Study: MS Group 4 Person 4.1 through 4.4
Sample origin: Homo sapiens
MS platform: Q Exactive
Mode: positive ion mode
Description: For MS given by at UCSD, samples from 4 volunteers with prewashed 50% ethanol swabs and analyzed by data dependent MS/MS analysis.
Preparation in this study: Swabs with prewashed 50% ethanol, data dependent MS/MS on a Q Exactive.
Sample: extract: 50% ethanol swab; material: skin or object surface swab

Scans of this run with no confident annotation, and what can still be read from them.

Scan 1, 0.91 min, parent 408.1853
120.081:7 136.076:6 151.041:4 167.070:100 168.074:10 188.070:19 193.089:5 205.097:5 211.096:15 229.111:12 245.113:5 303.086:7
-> Ion C17H30NO10+, likely [M+NH4]+ of C17H26O10; structure open. This scan alone may not settle the call. (p = 0.92).
Peaks: m/z 167.070 C9H11O3+ | m/z 188.070 C11H10NO2+ | m/z 211.096 C11H15O4+ | m/z 229.111 C14H15NO2+•
Possible structures for C17H26O10 [M+NH4]+ (probability): COc1cc(CC(O)CO)cc(OC)c1OC1OC(CO)C(O)C(O)C1O: 0.47 | Todatriol glucoside, COc1cc(CC(O)COC2OC(CO)C(O)C(O)C2O)cc(O)c1OC: 0.09 | COc1cc(CC(O)COC2OC(CO)C(O)C(O)C2O)cc(OC)c1O: 0.06 | none of these: 0.38

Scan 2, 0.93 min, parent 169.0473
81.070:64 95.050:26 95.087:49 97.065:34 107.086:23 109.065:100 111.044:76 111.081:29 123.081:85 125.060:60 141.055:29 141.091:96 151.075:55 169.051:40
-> Tentative composition C6H10NaO4+. This scan alone may not settle the call. Much of the strong signal is not assigned to this ion.

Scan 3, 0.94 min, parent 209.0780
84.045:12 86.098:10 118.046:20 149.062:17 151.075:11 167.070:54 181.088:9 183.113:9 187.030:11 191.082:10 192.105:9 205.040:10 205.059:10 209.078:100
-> Not annotated.

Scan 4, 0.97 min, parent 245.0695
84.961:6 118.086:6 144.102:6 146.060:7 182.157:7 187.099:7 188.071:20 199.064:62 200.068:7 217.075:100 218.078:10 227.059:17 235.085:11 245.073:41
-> Reads as metal adduct ion. This scan alone may not settle the call. (p = 0.83)

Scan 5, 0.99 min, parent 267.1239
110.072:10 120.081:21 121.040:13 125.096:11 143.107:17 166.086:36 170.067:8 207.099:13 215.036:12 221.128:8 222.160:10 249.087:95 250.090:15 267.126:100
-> Fragments with one fitting formula: 143.107 C8H15O2+, 125.096 C8H13O+, 120.081 C8H10N+. Possible markers: 120.081 (phenylalanine immonium).

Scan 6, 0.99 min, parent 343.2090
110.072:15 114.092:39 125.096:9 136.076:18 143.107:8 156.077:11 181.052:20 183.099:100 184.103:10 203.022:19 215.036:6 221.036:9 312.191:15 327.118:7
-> Tentative composition C16H32NaO6+.

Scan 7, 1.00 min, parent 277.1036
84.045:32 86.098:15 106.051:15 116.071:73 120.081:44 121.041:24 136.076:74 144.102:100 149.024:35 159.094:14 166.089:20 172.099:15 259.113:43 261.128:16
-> Fragments with one fitting formula: 144.102 C7H14NO2+, 116.071 C5H10NO2+, 84.045 C4H6NO+. Possible markers: 84.045 (glutamate or glutamine fragment). Ranked ion formulas (unconfirmed): C10H17N2O7+ (55% of fragment height).

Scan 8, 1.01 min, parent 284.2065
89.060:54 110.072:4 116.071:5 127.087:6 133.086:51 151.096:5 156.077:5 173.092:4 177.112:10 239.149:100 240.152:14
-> Tentatively 3,6,9,12,15-Pentaoxaheptadecan-1-ol, CCOCCOCCOCCOCCOCCO (C12H26O6, [M+NH4]+). Likely class: Organooxygen compounds. (p = 0.53).
Peaks: m/z 89.060 C4H9O2+ | m/z 133.086 C6H13O3+ | m/z 151.096 C6H15O4+ | m/z 239.149 C10H23O6+ loss of C2H7N
Possible structures for C12H26O6 [M+NH4]+ (probability): 3,6,9,12,15-Pentaoxaheptadecan-1-ol, CCOCCOCCOCCOCCOCCO: 0.53 | none of these: 0.47

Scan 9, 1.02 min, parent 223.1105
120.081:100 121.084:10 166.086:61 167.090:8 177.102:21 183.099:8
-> [M+H]+ of C11H14N2O3; a weak lead is Glycyl-phenylalanine, NCC(=O)NC(Cc1ccccc1)C(=O)O or something close to it. (p = 0.52).
Peaks: m/z 120.081 C8H10N+ | m/z 166.086 C9H12NO2+ loss of C2H3NO | m/z 177.102 C10H13N2O+ loss of CH2O2
Possible structures for C11H14N2O3 [M+H]+ (probability): Glycyl-phenylalanine, NCC(=O)NC(Cc1ccccc1)C(=O)O: 0.11 | none of these: 0.89

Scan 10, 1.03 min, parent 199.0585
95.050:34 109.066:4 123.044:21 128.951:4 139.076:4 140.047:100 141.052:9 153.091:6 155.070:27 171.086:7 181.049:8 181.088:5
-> Fragments with one fitting formula: 123.044 C7H7O2+, 95.050 C6H7O+.

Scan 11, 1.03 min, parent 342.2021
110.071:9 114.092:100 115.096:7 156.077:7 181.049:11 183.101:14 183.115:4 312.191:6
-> Tentative composition C16H28N3O5+. The call may need more than this one scan. (p = 0.71).
Peaks: m/z 110.071 C5H8N3+ | m/z 114.092 C6H12NO+ | m/z 156.077 C6H10N3O2+ | m/z 181.049 C9H9O4+ | m/z 183.101 C10H15O3+ | m/z 312.191 C15H26N3O4+ loss of CH2O

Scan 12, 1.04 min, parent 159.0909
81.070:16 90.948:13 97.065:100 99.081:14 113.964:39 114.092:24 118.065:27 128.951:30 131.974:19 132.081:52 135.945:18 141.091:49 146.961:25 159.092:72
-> Tentative composition C10H11N2+. This scan alone may not settle the call. Much of the strong signal is not assigned to this ion.

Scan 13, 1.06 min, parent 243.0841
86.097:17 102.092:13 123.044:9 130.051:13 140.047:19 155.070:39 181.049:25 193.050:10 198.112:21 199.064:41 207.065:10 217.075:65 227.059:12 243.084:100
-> No confident match or formula.

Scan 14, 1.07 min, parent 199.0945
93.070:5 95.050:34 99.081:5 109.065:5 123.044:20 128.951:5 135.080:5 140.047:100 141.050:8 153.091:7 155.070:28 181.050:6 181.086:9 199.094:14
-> Fragments with one fitting formula: 135.080 C9H11O+, 123.044 C7H7O2+, 99.081 C6H11O+.

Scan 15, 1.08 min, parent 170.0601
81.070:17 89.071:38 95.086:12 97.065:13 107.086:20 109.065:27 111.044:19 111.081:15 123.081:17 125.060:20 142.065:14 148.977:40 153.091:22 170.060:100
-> The ion is C11H8NO+. Another ion of the same compound would help confirm this. Much of the strong signal is not assigned to this ion.

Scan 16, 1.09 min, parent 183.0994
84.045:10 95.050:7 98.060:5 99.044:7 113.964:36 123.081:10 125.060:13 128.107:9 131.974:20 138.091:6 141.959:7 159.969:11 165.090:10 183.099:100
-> The ion is C6H11N6O+.

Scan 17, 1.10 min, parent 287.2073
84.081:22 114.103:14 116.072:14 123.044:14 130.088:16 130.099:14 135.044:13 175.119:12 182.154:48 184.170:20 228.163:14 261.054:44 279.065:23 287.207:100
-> Fragments with one fitting formula: 84.081 C5H10N+. Possible markers: 84.081 (lysine or pipecolate immonium).

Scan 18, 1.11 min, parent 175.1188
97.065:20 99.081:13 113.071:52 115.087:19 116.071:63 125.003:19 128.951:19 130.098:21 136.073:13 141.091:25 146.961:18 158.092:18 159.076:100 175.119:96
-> Ion C6H15N4O2+, likely [M+H]+ of C6H14N4O2; structure open.

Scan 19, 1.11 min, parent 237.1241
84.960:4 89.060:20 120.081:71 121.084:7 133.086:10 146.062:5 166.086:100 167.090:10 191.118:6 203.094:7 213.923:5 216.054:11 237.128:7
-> Ion C12H17N2O3+, likely [M+H]+ of C12H16N2O3; structure open. Likely class: Carboxylic acids and derivatives. This scan alone may not settle the call. (p = 0.90).
Peaks: m/z 120.081 C8H10N+ | m/z 166.086 C9H12NO2+ loss of C3H5NO | m/z 191.118 C11H15N2O+ loss of CH2O2
Possible structures for C12H16N2O3 [M+H]+ (probability): 2-[[2-(methylamino)acetyl]amino]-3-phenylpropanoic acid, CNCC(=O)NC(Cc1ccccc1)C(=O)O (in silico): 0.16 | beta-Ala-Phe, NCCC(=O)NC(Cc1ccccc1)C(=O)O: 0.03 | none of these: 0.81

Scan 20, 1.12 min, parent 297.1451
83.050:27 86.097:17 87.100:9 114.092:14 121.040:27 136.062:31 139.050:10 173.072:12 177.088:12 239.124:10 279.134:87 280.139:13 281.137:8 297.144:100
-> Precursor loses H2O to 279.134. Fragments with one fitting formula: 139.050 C6H7N2O2+, 136.062 C5H6N5+, 114.092 C6H12NO+, 86.097 C5H12N+, 83.050 C5H7O+. Possible markers: 136.062 (protonated adenine), 86.097 (leucine or isoleucine immonium).

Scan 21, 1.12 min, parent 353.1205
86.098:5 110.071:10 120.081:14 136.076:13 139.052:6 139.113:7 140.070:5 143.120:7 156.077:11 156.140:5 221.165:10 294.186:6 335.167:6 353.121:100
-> Fragments with one fitting formula: 156.077 C6H10N3O2+, 136.076 C8H10NO+, 120.081 C8H10N+, 110.071 C5H8N3+. Possible markers: 136.076 (tyrosine immonium), 120.081 (phenylalanine immonium), 110.071 (histidine immonium).

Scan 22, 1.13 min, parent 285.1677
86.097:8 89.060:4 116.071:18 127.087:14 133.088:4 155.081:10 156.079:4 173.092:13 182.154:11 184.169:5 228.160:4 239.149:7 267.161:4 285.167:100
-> Fragments with one fitting formula: 127.087 C6H11N2O+, 89.060 C4H9O2+, 86.097 C5H12N+. Possible markers: 89.060 (polyethylene glycol unit), 86.097 (leucine or isoleucine immonium).

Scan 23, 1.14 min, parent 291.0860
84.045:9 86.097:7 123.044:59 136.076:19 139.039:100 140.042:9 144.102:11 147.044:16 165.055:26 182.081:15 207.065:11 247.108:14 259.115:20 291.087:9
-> [M+H]+ of C15H14O6, probably epicatechin, Oc1cc(O)c2c(c1)OC(c1ccc(O)c(O)c1)C(O)C2. Likely class: Flavonoids. (p = 0.79).
Peaks: m/z 123.044 C7H7O2+ | m/z 139.039 C7H7O3+ | m/z 147.044 C9H7O2+ | m/z 165.055 C9H9O3+ | m/z 207.065 C11H11O4+ loss of C4H4O2 | m/z 291.087 C15H15O6+ (precursor)
Possible structures for C15H14O6 [M+H]+ (probability): epicatechin, Oc1cc(O)c2c(c1)OC(c1ccc(O)c(O)c1)C(O)C2: 0.79 | Oc1cc(O)c(CC2OC2c2ccc(O)c(O)c2)c(O)c1: 0.03 | none of these: 0.18

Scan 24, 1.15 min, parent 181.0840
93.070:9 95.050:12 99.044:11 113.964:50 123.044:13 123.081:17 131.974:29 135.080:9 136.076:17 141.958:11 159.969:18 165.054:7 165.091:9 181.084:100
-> Tentative composition C8H14NaO3+. The call may need more than this one scan.

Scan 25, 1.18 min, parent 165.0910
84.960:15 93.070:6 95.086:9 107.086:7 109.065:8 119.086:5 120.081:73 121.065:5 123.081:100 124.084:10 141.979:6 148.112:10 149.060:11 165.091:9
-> Precursor loses C2H2O to 123.081. Fragments with one fitting formula: 123.081 C8H11O+, 120.081 C8H10N+, 109.065 C7H9O+, 107.086 C8H11+, 95.086 C7H11+, 93.070 C7H9+. Possible markers: 120.081 (phenylalanine immonium).

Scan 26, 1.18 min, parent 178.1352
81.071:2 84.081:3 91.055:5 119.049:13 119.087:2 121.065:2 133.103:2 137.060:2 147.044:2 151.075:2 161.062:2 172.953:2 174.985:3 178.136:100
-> Fragments with one fitting formula: 121.065 C8H9O+, 91.055 C7H7+, 84.081 C5H10N+, 81.071 C6H9+. Possible markers: 91.055 (benzyl or tropylium), 84.081 (lysine or pipecolate immonium).

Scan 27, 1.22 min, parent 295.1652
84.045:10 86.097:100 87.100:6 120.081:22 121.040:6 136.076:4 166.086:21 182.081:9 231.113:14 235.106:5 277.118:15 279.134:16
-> [M+H]+ of C15H22N2O4; a weak lead is H-Leu-Tyr-OH, CC(C)CC(N)C(=O)NC(Cc1ccc(O)cc1)C(=O)O or something close to it. Likely class: Carboxylic acids and derivatives. (p = 0.54).
Peaks: m/z 84.045 C4H6NO+ | m/z 86.097 C5H12N+ | m/z 120.081 C8H10N+ | m/z 121.040 C6H5N2O+ | m/z 136.076 C8H10NO+ | m/z 166.086 C9H12NO2+ | m/z 182.081 C9H12NO3+ | m/z 231.113 C13H15N2O2+ loss of C2H8O2 | m/z 279.134 C14H19N2O4+ loss of CH4
Possible structures for C15H22N2O4 [M+H]+ (probability): H-Leu-Tyr-OH, CC(C)CC(N)C(=O)NC(Cc1ccc(O)cc1)C(=O)O: 0.54 | Ile-Tyr, CCC(C)C(N)C(=O)NC(Cc1ccc(O)cc1)C(=O)O: 0.11 | none of these: 0.35

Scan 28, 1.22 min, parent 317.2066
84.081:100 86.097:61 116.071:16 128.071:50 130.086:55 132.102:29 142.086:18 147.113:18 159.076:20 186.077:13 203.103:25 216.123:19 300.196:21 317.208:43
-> Ion C15H29N2O5+, likely [M+H]+ of C15H28N2O5; structure open. Likely class: Carboxylic acids and derivatives. (p = 0.86).
Peaks: m/z 84.081 C5H10N+ | m/z 86.097 C5H12N+ | m/z 116.071 C5H10NO2+ | m/z 128.071 C6H10NO2+ | m/z 130.086 C6H12NO2+ | m/z 132.102 C6H14NO2+ | m/z 142.086 C7H12NO2+ | m/z 147.113 C6H15N2O2+ | m/z 159.076 C6H11N2O3+ | m/z 186.077 C8H12NO4+ | m/z 203.103 C8H15N2O4+ | m/z 216.123 C10H18NO4+ | m/z 317.208 C15H29N2O5+ (precursor)
Possible structures for C15H28N2O5 [M+H]+ (probability): 9-[[(5S)-5-amino-5-carboxypentyl]amino]-9-oxononanoic acid, NC(CCCCNC(=O)CCCCCCCC(=O)O)C(=O)O: 0.17 | 9-[[(1S)-5-amino-1-carboxypentyl]amino]-9-oxononanoic acid, NCCCCC(NC(=O)CCCCCCCC(=O)O)C(=O)O (in silico): 0.11 | none of these: 0.72

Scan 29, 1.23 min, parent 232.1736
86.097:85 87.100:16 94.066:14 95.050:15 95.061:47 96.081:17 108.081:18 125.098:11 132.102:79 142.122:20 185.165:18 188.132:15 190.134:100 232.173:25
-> Ion C11H23N2O3+, likely [M+H]+ of C11H22N2O3; structure open. What was isolated is the M+1 isotope of that ion. (p = 0.88)
